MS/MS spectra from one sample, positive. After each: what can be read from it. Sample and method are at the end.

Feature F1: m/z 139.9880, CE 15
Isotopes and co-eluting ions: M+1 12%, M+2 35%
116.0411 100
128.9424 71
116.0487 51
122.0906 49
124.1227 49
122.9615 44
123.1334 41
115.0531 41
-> Likely inorganic or metal-containing ion. This scan alone may not settle the call. Eluted at 471 s.

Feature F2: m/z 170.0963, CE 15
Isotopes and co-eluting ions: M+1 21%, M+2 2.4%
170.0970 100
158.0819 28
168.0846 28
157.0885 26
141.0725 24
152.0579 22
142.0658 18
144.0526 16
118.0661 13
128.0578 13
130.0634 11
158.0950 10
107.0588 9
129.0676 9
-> Ion formula probably C12H12N+. Eluted at 553 s.

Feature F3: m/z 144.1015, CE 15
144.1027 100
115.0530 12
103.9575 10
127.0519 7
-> Ion formula probably C7H14NO2+. The spectrum may be mixed. Eluted at 556 s.

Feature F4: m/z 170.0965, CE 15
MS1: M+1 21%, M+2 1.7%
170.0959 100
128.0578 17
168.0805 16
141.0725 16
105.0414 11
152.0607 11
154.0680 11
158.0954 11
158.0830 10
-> Ion formula probably C12H12N+. Eluted at 567 s.

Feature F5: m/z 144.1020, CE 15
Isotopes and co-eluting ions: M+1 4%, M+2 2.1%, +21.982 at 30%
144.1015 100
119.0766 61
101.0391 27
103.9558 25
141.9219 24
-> Ion formula probably C7H14NO2+. Eluted at 587 s.

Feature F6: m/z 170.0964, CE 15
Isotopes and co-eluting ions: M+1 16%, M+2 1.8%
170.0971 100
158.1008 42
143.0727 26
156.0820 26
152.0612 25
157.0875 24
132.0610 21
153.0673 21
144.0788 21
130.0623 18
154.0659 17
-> Ion formula probably C12H12N+. Eluted at 621 s.

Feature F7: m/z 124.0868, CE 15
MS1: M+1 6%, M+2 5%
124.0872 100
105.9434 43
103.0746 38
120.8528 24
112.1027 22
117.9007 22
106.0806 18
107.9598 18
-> Ion formula probably C6H10N3+. This scan alone may not settle the call. Some main peaks are unassigned, so the spectrum may be mixed. Eluted at 631 s.

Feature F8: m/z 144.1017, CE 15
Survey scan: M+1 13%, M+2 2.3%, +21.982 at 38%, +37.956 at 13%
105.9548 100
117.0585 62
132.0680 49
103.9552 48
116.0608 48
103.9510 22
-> Ion formula probably C7H14NO2+. Some main peaks are unassigned, so the spectrum may be mixed. Eluted at 661 s.

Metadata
Instrument: Waters SYNAPT G2-S
